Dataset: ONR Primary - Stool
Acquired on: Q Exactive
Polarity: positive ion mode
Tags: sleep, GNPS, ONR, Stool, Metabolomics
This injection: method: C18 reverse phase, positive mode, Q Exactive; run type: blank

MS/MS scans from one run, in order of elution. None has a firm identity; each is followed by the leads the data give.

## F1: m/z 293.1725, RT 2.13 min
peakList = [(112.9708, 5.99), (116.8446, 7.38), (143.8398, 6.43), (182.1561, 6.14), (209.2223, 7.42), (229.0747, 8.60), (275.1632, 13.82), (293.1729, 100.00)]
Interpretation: Ion formula probably C15H26NaO4+. This scan alone may not settle the call.

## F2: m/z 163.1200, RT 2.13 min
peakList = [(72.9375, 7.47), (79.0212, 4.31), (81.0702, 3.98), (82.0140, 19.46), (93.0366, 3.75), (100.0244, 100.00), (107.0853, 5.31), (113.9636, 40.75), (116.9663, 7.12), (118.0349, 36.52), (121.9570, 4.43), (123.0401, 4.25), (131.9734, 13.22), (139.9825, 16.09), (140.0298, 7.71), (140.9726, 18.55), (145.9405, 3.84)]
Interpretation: Likely inorganic or metal-containing ion. This scan alone may not settle the call.

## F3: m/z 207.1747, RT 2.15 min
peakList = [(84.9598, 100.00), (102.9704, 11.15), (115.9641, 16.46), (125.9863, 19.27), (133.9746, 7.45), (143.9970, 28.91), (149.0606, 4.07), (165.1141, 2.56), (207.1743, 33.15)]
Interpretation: Ion formula probably C14H23O+. The call may need more than this one scan. Some main peaks are unassigned, so the spectrum may be mixed.
